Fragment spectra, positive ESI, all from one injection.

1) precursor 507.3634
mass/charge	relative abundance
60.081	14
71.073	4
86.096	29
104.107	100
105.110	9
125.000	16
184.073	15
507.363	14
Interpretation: Probably LPC O-18:2, C26H52NO6P, as [M+H]+. What was isolated is the M+1 isotope of that ion. tR 7.5 min.

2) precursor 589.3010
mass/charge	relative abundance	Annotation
124.076	11	C7H10NO+
180.102	59	C10H14NO2+
225.102	6	C14H13N2O+
239.117	5	C15H15N2O+
257.128	4	C15H17N2O2+
297.123	13	C17H17N2O3+
298.126	4
299.139	100	C17H19N2O3+
303.170	33	C17H23N2O3+
464.217	22	C26H30N3O5+
465.222	9
Interpretation: Tentatively C=CC1=C(C)C(Cc2[nH]c(Cc3[nH]c(C=C4NC(=O)C(C)=C4CC)c(C)c3CCC(=O)O)c(CCC(=O)O)c2C)NC1=O or a related isomer (C33H40N4O6, [M+H]+). Class: Tetrapyrroles and derivatives. tR 7.5 min.

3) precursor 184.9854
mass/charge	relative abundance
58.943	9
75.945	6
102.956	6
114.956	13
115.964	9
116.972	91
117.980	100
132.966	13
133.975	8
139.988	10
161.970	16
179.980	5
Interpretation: Reads as inorganic or metal-containing ion. tR 7.5 min.

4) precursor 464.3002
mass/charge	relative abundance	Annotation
67.054	11	C5H7+
81.070	14	C6H9+
93.070	9	C7H9+
95.085	11	C7H11+
107.086	7	C8H11+
111.080	8	C7H11O+
119.086	6	C9H11+
131.034	6	C5H7O4+
154.062	8
169.086	7	C9H13O3+
197.081	100	C10H13O4+
219.101	7	C13H15O3+
231.101	7	C14H15O3+
251.128	8	C14H19O4+
313.215	6	C21H29O2+
387.665	6
401.232	16	C24H33O5+ loss of C2H9NO
419.240	9
Interpretation: Best ion formula, uncertain: C26H42NO6+. Class: Prenol lipids. tR 7.6 min.
Chance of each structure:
- CCCCCCCCCCCC(=CC(C)(C)CC1=C(C)C(=O)C(OC)=C(OC)C1=O)[N+](=O)[O-] as [M+H]+ (11%)
- CCCCCCCCC(=CCCCCCCCC1=C(C)C(=O)C(OC)=C(OC)C1=O)[N+](=O)[O-] as [M+H]+ (4%)
- COc1c(O)c(C)c(CC=C(C)CCC=C(C)CCC=C(C)CCC(=O)O)c(O)c1OC as [M+NH4]+ (in silico) (3%)
- none of these (82%)

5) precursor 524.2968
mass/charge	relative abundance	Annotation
60.081	12	C3H10N+
71.073	5
86.096	61	C5H12N+
87.100	6
102.091	5	C5H12NO+
104.107	56	C5H14NO+
125.000	32	C2H6O4P+
184.073	100	C5H15NO4P+
185.077	15
216.941	4
223.997	6
258.004	4
478.330	11
496.233	7
496.342	12
Interpretation: Tentatively the lipid PC 16:1;O (C24H46NO9P, [M+H]+). tR 7.6 min.

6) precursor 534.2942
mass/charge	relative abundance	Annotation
86.096	21	C5H12N+
104.107	100	C5H14NO+
117.997	5
201.163	4	C15H21+
325.712	4
383.328	14
436.380	6
440.006	4
475.222	22	C21H41KO7P+ loss of C3H9N
534.297	24	C24H50KNO7P+ (precursor)
Interpretation: Probably LPC 16:0, C24H50NO7P, as [M+K]+. tR 7.6 min.

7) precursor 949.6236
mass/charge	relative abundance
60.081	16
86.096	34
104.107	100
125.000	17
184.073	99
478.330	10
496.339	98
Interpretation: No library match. No formula scored well. Fragments with one fitting formula: 104.107 C5H14NO+, 86.096 C5H12N+, 60.081 C3H10N+. tR 7.6 min.

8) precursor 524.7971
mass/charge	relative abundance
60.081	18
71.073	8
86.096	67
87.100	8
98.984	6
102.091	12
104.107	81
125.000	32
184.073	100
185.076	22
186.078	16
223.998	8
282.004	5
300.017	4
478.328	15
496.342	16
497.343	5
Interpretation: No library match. No formula scored well. Fragments with one fitting formula: 104.107 C5H14NO+, 102.091 C5H12NO+, 86.096 C5H12N+, 60.081 C3H10N+. tR 7.6 min.

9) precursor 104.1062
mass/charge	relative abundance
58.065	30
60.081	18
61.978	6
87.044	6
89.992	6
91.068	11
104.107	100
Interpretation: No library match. No formula scored well. Losses from the precursor: C2H6O to 58.065. Fragments with one fitting formula: 60.081 C3H10N+, 58.065 C3H8N+. tR 7.6 min.

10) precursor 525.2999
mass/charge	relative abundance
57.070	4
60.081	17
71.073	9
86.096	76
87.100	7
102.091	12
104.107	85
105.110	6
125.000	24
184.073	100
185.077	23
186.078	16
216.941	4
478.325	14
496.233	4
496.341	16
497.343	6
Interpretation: Tentatively the lipid PC 16:1;O (C24H46NO9P, [M+H]+). What was isolated is the M+1 isotope of that ion. tR 7.6 min.

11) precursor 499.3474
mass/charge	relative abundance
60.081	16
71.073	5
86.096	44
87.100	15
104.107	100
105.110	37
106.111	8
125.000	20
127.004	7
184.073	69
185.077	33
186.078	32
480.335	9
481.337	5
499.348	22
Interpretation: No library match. No formula scored well. Fragments with one fitting formula: 104.107 C5H14NO+, 86.096 C5H12N+, 60.081 C3H10N+. tR 7.6 min.

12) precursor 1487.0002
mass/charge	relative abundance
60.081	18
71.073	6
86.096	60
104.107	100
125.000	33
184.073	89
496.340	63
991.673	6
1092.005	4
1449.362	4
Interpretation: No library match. No formula scored well. Fragments with one fitting formula: 104.107 C5H14NO+, 86.096 C5H12N+, 60.081 C3H10N+. tR 7.6 min.

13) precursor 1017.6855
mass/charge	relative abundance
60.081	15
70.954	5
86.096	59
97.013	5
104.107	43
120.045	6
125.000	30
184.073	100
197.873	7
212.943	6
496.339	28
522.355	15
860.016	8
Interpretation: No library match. No formula scored well. Fragments with one fitting formula: 104.107 C5H14NO+, 86.096 C5H12N+, 60.081 C3H10N+. tR 7.6 min.

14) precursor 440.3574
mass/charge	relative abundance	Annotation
57.070	32	C4H9+
69.070	7	C5H9+
71.085	25	C5H11+
73.065	6	C4H9O+
85.101	21	C6H13+
88.039	7
89.060	100	C4H9O2+
95.085	6	C7H11+
113.000	7
133.061	11
133.086	43	C6H13O3+
169.026	9
177.112	15	C8H17O4+
229.216	12	C14H29O2+
246.837	6
283.175	9	C12H27O7+
366.116	6
423.331	34	C22H47O7+ loss of NH3
Interpretation: Tentatively CCCCCCCCCCOCCOCCOCCOCCOCCOCCO or a related isomer (C22H46O7, [M+NH4]+). Class: Organooxygen compounds. tR 7.6 min.
Chance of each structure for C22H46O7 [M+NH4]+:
- CCCCCCCCCCOCCOCCOCCOCCOCCOCCO (61%)
- CC(C)CCCCCCCOCCOCCOCCOCCOCCOCCO (6%)
- none of these (33%)

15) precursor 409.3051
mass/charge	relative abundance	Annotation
67.054	17	C5H7+
81.070	24	C6H9+
83.060	20	C4H7N2+
84.044	61	C4H6NO+
93.070	4	C7H9+
95.085	12	C7H11+
101.071	8	C4H9N2O+
102.055	8	C4H8NO2+
113.000	15
129.066	47	C5H9N2O2+
130.050	100	C5H8NO3+
145.016	6
147.076	29	C5H11N2O3+
191.021	8
227.961	6
263.237	6	C18H31O+
330.029	5
392.276	6
Interpretation: Tentatively the lipid FA 18:2 amide of glutamine (C23H40N2O4, [M+H]+). tR 7.6 min.

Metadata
Sample origin: Mus musculus
Mass spectrometer: Q Exactive
This injection: genotype: Baat knockout; material: cecum; extract: 70% methanol
Dataset: BAAT knockout mouse metabolome
Tags: Mouse, bile acid, BAAT
